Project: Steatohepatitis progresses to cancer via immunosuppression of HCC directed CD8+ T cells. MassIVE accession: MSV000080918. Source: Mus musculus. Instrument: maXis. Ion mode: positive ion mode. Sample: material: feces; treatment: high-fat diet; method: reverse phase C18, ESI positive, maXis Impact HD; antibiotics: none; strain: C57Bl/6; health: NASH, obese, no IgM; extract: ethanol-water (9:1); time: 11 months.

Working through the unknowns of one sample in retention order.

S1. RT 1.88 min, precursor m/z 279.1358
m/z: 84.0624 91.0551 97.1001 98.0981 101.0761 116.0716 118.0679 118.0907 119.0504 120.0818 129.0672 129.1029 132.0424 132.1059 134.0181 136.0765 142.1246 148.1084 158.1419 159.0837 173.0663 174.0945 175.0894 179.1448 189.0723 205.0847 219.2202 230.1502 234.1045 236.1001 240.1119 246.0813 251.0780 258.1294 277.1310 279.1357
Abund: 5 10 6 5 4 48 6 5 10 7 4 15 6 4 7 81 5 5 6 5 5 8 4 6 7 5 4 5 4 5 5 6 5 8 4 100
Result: Peaks explained: 136.0765 C8H10NO+, 129.1029 C6H13N2O+, 116.0716 C5H10NO2+. Best ion formula, uncertain: C14H19N2O4+. Likely class: Carboxylic acids and derivatives.
Ranked candidates for C14H18N2O4 [M+H]+: 0.10 tyrosyl-proline, NC(Cc1ccc(O)cc1)C(=O)N1CCCC1C(=O)O | 0.90 not listed

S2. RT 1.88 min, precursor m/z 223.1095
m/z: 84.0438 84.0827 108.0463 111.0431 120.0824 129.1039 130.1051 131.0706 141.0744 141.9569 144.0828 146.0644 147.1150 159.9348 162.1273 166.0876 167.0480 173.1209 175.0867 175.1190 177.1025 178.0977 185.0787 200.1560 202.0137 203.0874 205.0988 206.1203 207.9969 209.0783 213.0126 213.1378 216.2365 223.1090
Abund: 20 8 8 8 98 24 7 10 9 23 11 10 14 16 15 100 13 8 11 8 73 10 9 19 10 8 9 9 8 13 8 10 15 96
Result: Tentatively Glycyl-phenylalanine, NCC(=O)NC(Cc1ccccc1)C(=O)O or a related isomer (C11H14N2O3, [M+H]+). Likely class: Carboxylic acids and derivatives.
Ranked candidates for C11H14N2O3 [M+H]+: 0.58 Glycyl-phenylalanine, NCC(=O)NC(Cc1ccccc1)C(=O)O | 0.04 2-(methylcarbamoylamino)-3-phenylpropanoic acid, CNC(=O)NC(Cc1ccccc1)C(=O)O | 0.38 not listed

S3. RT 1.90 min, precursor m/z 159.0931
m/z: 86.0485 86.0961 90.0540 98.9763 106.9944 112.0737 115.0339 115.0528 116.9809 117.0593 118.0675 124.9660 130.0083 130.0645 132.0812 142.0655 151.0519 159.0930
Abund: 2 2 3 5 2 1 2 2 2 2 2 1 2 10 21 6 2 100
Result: C10H11N2+; most likely C10H10N2 as [M+H]+. No structure assigned. This scan alone may not settle the call.
Ranked candidates for C10H10N2 [M+H]+: 0.31 1,5-Naphthalenediamine, Nc1cccc2c(N)cccc12 | 0.04 5-methyl-1H-1,2-benzodiazepine, CC1=CC=NNc2ccccc21 | 0.03 2-(1H-indol-3-yl)ethenamine, NC=Cc1c[nH]c2ccccc12 | 0.62 not listed

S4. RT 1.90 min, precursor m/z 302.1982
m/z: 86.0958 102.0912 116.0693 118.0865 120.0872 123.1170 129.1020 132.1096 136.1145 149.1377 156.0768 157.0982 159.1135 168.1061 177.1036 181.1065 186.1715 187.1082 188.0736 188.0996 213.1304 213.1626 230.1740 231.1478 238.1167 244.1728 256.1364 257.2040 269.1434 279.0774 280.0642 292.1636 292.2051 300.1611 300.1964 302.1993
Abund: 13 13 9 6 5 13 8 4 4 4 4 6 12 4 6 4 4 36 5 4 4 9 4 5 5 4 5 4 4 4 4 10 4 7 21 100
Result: Small ions: 118.0865 C5H12NO2+, 116.0693 C5H10NO2+, 86.0958 C5H12N+. Commonly read as 86.0958 (leucine or isoleucine immonium), though other structures fit.

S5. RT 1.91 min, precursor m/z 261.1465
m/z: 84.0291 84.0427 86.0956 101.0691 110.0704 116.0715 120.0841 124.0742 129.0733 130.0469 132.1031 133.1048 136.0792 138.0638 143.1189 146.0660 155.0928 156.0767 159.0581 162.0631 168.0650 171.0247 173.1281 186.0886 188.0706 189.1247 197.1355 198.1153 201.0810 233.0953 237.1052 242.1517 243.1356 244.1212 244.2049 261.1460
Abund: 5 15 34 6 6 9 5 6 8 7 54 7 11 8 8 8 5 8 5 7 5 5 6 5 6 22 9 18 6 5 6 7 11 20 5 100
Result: Fragment formulas: 132.1031 C6H14NO2+, 86.0956 C5H12N+. Tentatively gamma-Glutamylleucine, CC(C)CC(NC(=O)CCC(N)C(=O)O)C(=O)O or a related isomer (C11H20N2O5, [M+H]+). Likely class: Carboxylic acids and derivatives.
Ranked candidates for C11H20N2O5 [M+H]+: 0.43 gamma-Glutamylleucine, CC(C)CC(NC(=O)CCC(N)C(=O)O)C(=O)O | 0.20 gamma-Glu-Ile, CCC(C)C(NC(=O)CCC(N)C(=O)O)C(=O)O | 0.06 2-[[(4S)-4-amino-4-carboxybutanoyl]amino]hexanoic acid, CCCCC(NC(=O)CCC(N)C(=O)O)C(=O)O | 0.31 not listed

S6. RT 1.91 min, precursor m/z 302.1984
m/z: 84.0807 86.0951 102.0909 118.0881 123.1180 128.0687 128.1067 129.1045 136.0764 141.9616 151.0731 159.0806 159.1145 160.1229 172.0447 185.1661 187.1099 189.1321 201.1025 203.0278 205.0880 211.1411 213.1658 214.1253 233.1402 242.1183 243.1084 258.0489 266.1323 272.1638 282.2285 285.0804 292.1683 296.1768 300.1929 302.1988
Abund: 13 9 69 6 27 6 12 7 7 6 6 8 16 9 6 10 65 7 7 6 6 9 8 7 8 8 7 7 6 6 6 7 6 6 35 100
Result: Small ions: 129.1045 C6H13N2O+, 123.1180 C9H15+, 118.0881 C5H12NO2+, 86.0951 C5H12N+, 84.0807 C5H10N+. Commonly read as 84.0807 (lysine or pipecolate immonium), though other structures fit.

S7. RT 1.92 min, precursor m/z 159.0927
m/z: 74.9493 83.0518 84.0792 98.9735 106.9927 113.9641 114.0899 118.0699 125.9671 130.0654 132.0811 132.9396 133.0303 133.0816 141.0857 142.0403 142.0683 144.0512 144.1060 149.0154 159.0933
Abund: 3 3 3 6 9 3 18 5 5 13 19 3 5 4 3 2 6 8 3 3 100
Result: Best ion formula, uncertain: C10H11N2+.

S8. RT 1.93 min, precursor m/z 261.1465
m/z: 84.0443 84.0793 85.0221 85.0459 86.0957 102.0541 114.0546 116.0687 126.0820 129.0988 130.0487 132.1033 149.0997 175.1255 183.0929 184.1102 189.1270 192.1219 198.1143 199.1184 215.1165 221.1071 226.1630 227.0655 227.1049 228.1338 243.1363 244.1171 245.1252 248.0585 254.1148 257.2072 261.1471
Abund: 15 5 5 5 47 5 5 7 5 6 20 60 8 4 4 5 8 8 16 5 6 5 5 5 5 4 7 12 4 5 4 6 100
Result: Tentatively gamma-Glutamylleucine, CC(C)CC(NC(=O)CCC(N)C(=O)O)C(=O)O or a related isomer (C11H20N2O5, [M+H]+). Likely class: Carboxylic acids and derivatives.
Ranked candidates for C11H20N2O5 [M+H]+: 0.42 gamma-Glutamylleucine, CC(C)CC(NC(=O)CCC(N)C(=O)O)C(=O)O | 0.21 gamma-Glu-Ile, CCC(C)C(NC(=O)CCC(N)C(=O)O)C(=O)O | 0.06 2-[[(4S)-4-amino-4-carboxybutanoyl]amino]hexanoic acid, CCCCC(NC(=O)CCC(N)C(=O)O)C(=O)O | 0.04 Glu-Leu, CC(C)CC(NC(=O)C(N)CCC(=O)O)C(=O)O | 0.27 not listed
